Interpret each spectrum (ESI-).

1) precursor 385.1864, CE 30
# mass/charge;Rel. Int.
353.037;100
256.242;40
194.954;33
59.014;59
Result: Best ion formula, uncertain: C19H29O8-. A better scan would help confirm this. Much of the strong signal is not assigned to this ion. The spectrum may be mixed. Observed at 96 s.

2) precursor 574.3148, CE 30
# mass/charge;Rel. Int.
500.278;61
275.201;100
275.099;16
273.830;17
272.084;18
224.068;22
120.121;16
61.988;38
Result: Best ion formula, uncertain: C28H49NO9P-. Observed at 95 s.

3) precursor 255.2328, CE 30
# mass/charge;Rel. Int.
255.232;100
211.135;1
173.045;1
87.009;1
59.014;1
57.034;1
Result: Best ion formula, uncertain: C16H31O2-. A better scan would help confirm this. Observed at 97 s.

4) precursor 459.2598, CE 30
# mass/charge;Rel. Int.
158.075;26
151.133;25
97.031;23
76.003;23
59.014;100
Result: Best ion formula, uncertain: C23H39O9-. A better scan would help confirm this. The spectrum may be mixed. Observed at 96 s.

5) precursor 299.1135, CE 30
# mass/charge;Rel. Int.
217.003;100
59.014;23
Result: The ion is C14H19O7-. This ion alone may not settle the call. The spectrum may be mixed. Observed at 95 s.

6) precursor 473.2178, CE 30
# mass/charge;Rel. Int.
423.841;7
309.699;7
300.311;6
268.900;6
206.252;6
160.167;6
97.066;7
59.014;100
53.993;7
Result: Best ion formula, uncertain: C26H33O8-. A better scan would help confirm this. The spectrum may be mixed. Observed at 97 s.

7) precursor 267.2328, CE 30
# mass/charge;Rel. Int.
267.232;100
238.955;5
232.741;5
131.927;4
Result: The ion is C17H31O2-. A better scan would help confirm this. Observed at 97 s.

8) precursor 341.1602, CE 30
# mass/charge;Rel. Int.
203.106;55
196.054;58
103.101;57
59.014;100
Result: Best ion formula, uncertain: C17H25O7-. The spectrum may be mixed. Observed at 94 s.

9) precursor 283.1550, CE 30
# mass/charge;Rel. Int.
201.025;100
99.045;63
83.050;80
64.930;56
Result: Main product ions: 99.045 C5H7O2-, 83.050 C5H7O-. Best ion formula, uncertain: C15H23O5-. The spectrum may be mixed. Observed at 94 s.

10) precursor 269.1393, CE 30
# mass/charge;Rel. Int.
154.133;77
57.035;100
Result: Best ion formula, uncertain: C14H21O5-. This ion alone may not settle the call. The spectrum may be mixed. Observed at 96 s.

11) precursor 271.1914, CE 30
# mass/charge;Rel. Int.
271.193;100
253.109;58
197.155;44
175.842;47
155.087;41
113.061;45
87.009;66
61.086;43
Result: Peaks explained: 113.061 C6H9O2-, 87.009 C3H3O3-. Best ion formula, uncertain: C15H27O4-. The spectrum may be mixed. Observed at 94 s.

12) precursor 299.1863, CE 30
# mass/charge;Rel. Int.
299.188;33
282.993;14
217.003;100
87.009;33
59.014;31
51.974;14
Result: Best ion formula, uncertain: C16H27O5-. This ion alone may not settle the call. The spectrum may be mixed. Observed at 94 s.

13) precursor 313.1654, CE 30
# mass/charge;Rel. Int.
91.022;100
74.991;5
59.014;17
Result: Best ion formula, uncertain: C16H25O6-. A better scan would help confirm this. Much of the strong signal is not assigned to this ion. The spectrum may be mixed. Observed at 96 s.

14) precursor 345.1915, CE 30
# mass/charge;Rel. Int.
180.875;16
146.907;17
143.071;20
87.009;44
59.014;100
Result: Best ion formula, uncertain: C17H29O7-. The spectrum may be mixed. Observed at 94 s.

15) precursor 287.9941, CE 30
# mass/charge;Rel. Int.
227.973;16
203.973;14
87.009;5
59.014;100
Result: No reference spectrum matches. Candidate ion formulas, none certain: C6H11NO8PS- (79% of fragment height). Top candidate: [M-H]- of C6H12NO8PS. Assuming C6H11NO8PS-: fragment formulas: 227.973 C4H7NO6PS-, 203.973 C2H7NO6PS-, 87.009 C3H3O3-, 59.014 C2H3O2-. Precursor loses C2H4O2 to 227.973. Observed at 95 s.

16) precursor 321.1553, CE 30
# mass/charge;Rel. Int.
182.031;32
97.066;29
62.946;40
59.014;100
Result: Fragments: 97.066 C6H9O-, 59.014 C2H3O2-. Best ion formula, uncertain: C14H25O8-. Observed at 96 s.

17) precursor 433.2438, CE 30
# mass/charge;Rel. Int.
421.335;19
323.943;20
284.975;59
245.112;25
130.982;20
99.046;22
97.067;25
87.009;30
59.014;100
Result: Best ion formula, uncertain: C21H37O9-. This ion alone may not settle the call. The spectrum may be mixed. Observed at 95 s.

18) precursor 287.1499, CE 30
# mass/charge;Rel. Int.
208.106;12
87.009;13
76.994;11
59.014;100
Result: Fragments: 87.009 C3H3O3-, 59.014 C2H3O2-. Best ion formula, uncertain: C14H23O6-. The spectrum may be mixed. Observed at 96 s.

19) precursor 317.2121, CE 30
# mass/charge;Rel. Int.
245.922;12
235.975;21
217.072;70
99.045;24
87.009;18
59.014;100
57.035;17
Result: Main product ions: 99.045 C5H7O2-, 87.009 C3H3O3-, 59.014 C2H3O2-, 57.035 C3H5O-. Best ion formula, uncertain: C20H29O3-. The spectrum may be mixed. Observed at 97 s.

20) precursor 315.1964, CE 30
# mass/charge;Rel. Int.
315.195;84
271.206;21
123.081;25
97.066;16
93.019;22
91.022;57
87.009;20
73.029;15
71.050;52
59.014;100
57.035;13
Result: Peaks explained: 123.081 C8H11O-, 71.050 C4H7O-, 59.014 C2H3O2-. Best ion formula, uncertain: C20H27O3-. The spectrum may be mixed. Observed at 97 s.
Candidates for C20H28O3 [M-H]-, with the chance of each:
  Euniolide, C=C1C(=O)OC2CC(C)=CCCC(C)=CCCC3(C)OC3CC12: 0.06
  CC1=CCCC2(C)OC2CCC(C)=CC2OC(=O)C(C)=C2CC1: 0.04
  not listed: 0.90

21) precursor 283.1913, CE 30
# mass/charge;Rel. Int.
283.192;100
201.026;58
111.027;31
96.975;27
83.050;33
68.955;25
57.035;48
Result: The ion is C16H27O4-. A better scan would help confirm this. The spectrum may be mixed. Observed at 96 s.

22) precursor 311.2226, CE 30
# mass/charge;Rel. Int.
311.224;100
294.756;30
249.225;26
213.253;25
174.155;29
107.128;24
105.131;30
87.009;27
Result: Best ion formula, uncertain: C18H31O4-. The spectrum may be mixed. Observed at 94 s.

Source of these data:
Species: Caenorhabditis elegans
Instrument: Thermo Orbitrap ID-X Tribrid
Preparation in this study: ~5,000 day 1 adult worms, Folch extraction with LipidSplash standards; reversed phase C18 UHPLC (Accucore), Orbitrap ID-X, positive and negative ESI, data-dependent MS2.
Run details: method: negative mode lipidomics, C18; medium: NGM plates with OP50, 51 mM NaCl; time: day 1 adult; material: whole worms (day 1 adults); genotype: osm-8(dr170) ptr-23(dr180) double mutant
Dataset: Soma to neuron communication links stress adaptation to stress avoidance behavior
